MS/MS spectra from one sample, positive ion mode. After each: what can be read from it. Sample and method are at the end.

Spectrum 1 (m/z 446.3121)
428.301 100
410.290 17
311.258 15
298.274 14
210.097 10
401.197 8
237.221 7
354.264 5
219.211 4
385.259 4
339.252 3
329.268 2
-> Losses from the precursor: H2O to 428.301, 2 H2O to 410.290. Ranked ion formulas (unconfirmed): C23H44NO7+, score 0.74. The first would be C23H43NO7 as [M+H]+. If C23H44NO7+: fragment formulas: 428.301 C23H42NO6+, 410.290 C23H40NO5+, 354.264 C20H36NO4+, 311.258 C19H35O3+, 298.274 C18H36NO2+, 237.221 C16H29O+, 210.097 C7H16NO6+. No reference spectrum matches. RT = 65.1 min

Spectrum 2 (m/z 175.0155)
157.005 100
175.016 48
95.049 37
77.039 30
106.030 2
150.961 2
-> Losses from the precursor: H2O to 157.005, HPO3 to 95.049, H3PO4 to 77.039. Ranked ion formulas (unconfirmed): C6H8O4P+, score 0.58; C7H8ClO3+, score 0.38. The first would be C6H7O4P as [M+H]+. If C6H8O4P+: assigned ions: 157.005 C6H6O3P+, 95.049 C6H7O+, 77.039 C6H5+. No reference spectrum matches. RT = 64.1 min

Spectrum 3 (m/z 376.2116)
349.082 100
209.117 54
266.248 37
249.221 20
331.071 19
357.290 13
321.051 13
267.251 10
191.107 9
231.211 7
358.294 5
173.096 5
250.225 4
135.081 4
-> Ion formula probably C21H30NO5+. This spectrum alone may not be enough to confirm it. Some main peaks are unassigned, so the spectrum may be mixed. RT = 61.2 min

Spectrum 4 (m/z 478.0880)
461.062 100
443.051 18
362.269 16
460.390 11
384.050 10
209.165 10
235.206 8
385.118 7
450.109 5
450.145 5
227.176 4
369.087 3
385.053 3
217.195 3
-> Losses from the precursor: NH3 to 461.062, H2O + NH3 to 443.051. Ranked ion formulas (unconfirmed): C22H26BrClN3O2+, score 0.25. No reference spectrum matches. RT = 60.1 min

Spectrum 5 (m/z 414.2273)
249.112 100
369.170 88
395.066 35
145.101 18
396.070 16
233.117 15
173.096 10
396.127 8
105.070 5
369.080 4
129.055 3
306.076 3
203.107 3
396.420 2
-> Losses from the precursor: C2H7N to 369.170. Low-mass fragments fit 145.101 C11H13+. No formula scored well. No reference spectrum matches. RT = 65.5 min

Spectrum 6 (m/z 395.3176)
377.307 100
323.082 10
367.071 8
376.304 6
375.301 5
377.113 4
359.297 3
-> Losses from the precursor: H2O to 377.307. Ranked ion formulas (unconfirmed): C24H43O4+, score 0.74. The first would be C24H42O4 as [M+H]+. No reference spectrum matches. RT = 60.3 min

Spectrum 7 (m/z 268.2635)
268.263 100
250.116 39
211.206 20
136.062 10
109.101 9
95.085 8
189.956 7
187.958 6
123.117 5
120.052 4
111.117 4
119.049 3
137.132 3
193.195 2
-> Low-mass fragments fit 137.132 C10H17+, 123.117 C9H15+, 111.117 C8H15+, 109.101 C8H13+, 95.085 C7H11+. No formula scored well. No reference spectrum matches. RT = 64.0 min

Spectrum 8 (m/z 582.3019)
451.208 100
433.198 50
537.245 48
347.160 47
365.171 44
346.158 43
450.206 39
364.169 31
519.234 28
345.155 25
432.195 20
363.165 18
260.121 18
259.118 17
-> Ion formula probably C26H46NO13+. The selected precursor is its M+2 isotope peak. Estimated probability 0.70. RT = 59.5 min

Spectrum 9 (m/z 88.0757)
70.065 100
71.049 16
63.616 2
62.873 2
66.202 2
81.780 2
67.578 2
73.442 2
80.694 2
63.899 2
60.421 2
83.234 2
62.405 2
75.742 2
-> C4H10NO+; most likely C4H9NO as [M+H]+. No structure assigned. Estimated probability 0.94. RT = 60.3 min.
Peak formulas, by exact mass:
71.049 = C4H7O+ loss of NH3
70.065 = C4H8N+ loss of H2O
Candidates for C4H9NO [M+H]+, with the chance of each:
18% 3-amino-2-methylprop-2-en-1-ol, CC(=CN)CO
12% 3-aminobut-3-en-2-ol, C=C(N)C(C)O
11% 2-methylazetidin-2-ol, CC1(O)CCN1
5% 2-(1-Aziridinyl)ethanol, OCCN1CC1
54% not listed

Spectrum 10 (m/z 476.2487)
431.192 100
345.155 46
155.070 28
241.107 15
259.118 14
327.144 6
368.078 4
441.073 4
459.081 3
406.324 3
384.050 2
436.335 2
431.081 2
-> Losses from the precursor: C2H7N to 431.192. Ranked ion formulas (unconfirmed): C22H38NO10+, score 0.38. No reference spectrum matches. RT = 64.8 min

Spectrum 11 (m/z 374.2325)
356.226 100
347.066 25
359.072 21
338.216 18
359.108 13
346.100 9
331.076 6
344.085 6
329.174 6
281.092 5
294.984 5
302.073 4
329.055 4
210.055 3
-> Ion formula probably C22H32NO4+. RT = 62.0 min

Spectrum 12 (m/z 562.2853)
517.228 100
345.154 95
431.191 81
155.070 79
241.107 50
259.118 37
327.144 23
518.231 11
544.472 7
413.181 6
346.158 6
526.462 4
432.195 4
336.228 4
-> Losses from the precursor: C2H7N to 517.228. Ranked ion formulas (unconfirmed): C26H44NO12+, score 0.32. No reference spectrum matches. RT = 65.8 min

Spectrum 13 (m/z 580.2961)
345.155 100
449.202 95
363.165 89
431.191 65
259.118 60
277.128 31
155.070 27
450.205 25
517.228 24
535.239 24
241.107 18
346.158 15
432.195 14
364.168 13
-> C26H46NO13+; most likely C26H42O13 as [M+NH4]+. No structure assigned. Estimated probability 0.88. RT = 59.4 min.
Peak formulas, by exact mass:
535.239 = C24H39O13+ loss of C2H7N
517.228 = C24H37O12+ loss of C2H9NO
449.202 = C20H33O11+
431.191 = C20H31O10+
363.165 = C16H27O9+
345.155 = C16H25O8+
277.128 = C12H21O7+
259.118 = C12H19O6+
241.107 = C12H17O5+
155.070 = C8H11O3+
Candidates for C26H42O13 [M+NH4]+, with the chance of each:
18% CCOC(=O)CC(C)OC(=O)CC(C)OC(=O)CC(C)OC(=O)CC(C)OC(=O)CC(C)OC(=O)CC(C)O (in silico)
82% not listed

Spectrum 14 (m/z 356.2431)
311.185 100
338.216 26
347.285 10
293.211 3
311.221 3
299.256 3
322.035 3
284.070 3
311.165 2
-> Losses from the precursor: C2H7N to 311.185. Ranked ion formulas (unconfirmed): C19H34NO5+, score 0.09. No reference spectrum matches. RT = 63.0 min

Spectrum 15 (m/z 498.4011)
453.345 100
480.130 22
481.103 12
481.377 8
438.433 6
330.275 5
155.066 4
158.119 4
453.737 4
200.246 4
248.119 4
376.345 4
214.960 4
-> Losses from the precursor: C2H7N to 453.345. No formula scored well. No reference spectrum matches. RT = 64.3 min

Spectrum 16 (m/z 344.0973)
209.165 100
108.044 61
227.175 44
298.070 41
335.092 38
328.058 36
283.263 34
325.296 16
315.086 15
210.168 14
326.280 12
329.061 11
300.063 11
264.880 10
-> Ranked ion formulas (unconfirmed): C14H23BrN3O2+, score 0.10. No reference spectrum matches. RT = 64.4 min

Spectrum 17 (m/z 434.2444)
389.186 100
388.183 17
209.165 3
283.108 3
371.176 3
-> Losses from the precursor: C2H7N to 389.186. Ranked ion formulas (unconfirmed): C26H32N3O3+, score 0.15. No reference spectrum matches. RT = 62.2 min

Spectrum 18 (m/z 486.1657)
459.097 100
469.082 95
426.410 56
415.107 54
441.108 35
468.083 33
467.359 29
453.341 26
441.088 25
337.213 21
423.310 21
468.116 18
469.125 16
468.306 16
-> Losses from the precursor: C2H7N to 441.108. No formula scored well. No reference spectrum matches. RT = 63.7 min

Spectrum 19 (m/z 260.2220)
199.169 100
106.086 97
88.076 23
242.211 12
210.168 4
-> [M+H]+ of C14H29NO3, probably N,N-bis(2-hydroxyethyl)decanamide, CCCCCCCCCC(=O)N(CCO)CCO. Estimated probability 0.76. RT = 59.8 min.
Peak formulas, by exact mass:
242.211 = C14H28NO2+ loss of H2O
199.169 = C12H23O2+ loss of C2H7NO
106.086 = C4H12NO2+ (piece *N(CCO)CCO)
88.076 = C4H10NO+
Candidates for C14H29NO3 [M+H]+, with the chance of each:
76% N,N-bis(2-hydroxyethyl)decanamide, CCCCCCCCCC(=O)N(CCO)CCO
24% not listed

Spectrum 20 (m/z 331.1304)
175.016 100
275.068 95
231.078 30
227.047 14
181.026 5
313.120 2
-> Ion formula probably C15H24O6P+. Estimated probability 0.50. RT = 64.0 min.
Peak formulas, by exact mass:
275.068 = C11H16O6P+ loss of C4H8
231.078 = C10H16O4P+
227.047 = C10H12O4P+
181.026 = C5H10O5P+
175.016 = C6H8O4P+
Candidates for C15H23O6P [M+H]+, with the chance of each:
15% CCCCOP(=O)(OCC1(CO)COC1)Oc1ccccc1 (in silico)
85% not listed

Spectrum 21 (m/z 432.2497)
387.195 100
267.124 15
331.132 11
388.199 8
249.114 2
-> Ranked ion formulas (unconfirmed): C21H39NO6P+, score 0.17. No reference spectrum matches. RT = 64.0 min

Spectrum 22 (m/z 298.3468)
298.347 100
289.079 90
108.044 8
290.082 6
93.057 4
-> Ion formula probably C20H44N+. RT = 63.7 min

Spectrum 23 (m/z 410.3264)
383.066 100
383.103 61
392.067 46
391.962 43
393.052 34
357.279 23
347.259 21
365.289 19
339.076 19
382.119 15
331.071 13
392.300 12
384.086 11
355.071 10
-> Ion formula probably C24H44NO4+. Some main peaks are unassigned, so the spectrum may be mixed. RT = 65.5 min

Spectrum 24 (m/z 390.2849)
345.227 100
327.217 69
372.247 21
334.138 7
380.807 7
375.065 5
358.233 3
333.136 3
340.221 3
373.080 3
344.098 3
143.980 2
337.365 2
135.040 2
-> Losses from the precursor: C2H7N to 345.227. Ranked ion formulas (unconfirmed): C20H40NO6+, score 0.33. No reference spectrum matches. RT = 64.6 min

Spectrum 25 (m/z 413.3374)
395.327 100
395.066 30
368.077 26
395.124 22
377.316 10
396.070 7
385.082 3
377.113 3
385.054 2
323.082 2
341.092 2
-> Losses from the precursor: H2O to 395.327, 2 H2O to 377.316. No formula scored well. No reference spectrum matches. RT = 64.2 min

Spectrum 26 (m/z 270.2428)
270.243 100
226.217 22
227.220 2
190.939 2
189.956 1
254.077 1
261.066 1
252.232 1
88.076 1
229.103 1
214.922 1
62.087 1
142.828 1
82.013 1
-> C16H32NO2+; most likely C16H31NO2 as [M+H]+. No structure assigned. Estimated probability 0.81. RT = 64.6 min.
Peak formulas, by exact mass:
270.243 = C16H32NO2+ (precursor)
252.232 = C16H30NO+ loss of H2O
226.217 = C14H28NO+ loss of C2H4O
88.076 = C4H10NO+
Candidates, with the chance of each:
17% Lauryl diethanolamide, CCCCCCCCCCCC(=O)N(CCO)CCO as [M+H-H2O]+
4% CCCC(CCC)CCCC12COCCN1CCO2 as [M+H]+
79% not listed

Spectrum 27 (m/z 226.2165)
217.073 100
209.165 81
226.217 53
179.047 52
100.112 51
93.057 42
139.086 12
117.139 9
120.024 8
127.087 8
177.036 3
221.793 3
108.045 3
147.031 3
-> Low-mass fragments fit 100.112 C6H14N+. No formula scored well. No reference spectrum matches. RT = 60.0 min

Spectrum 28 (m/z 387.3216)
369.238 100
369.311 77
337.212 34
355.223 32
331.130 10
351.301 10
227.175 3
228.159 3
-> Losses from the precursor: H2O to 369.311, 2 H2O to 351.301. No formula scored well. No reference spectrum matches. RT = 63.2 min

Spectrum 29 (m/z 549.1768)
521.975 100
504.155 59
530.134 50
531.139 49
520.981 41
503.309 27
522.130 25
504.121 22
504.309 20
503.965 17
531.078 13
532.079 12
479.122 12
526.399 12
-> Losses from the precursor: CH3NO to 504.155, C2H7N to 504.121. No formula scored well. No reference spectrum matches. RT = 62.0 min

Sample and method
Source given for the study: environmental samples
MS platform: LTQ Orbitrap Velos Pro
Study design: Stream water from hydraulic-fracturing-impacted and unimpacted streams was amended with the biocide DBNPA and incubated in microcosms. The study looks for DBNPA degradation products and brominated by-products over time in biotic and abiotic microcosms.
Health: hydraulic fracturing unimpacted
Time: day 7
Treatment: DBNPA biocide
Material: stream water
Setting: East Elk stream
Microcosm type: biotic
Title: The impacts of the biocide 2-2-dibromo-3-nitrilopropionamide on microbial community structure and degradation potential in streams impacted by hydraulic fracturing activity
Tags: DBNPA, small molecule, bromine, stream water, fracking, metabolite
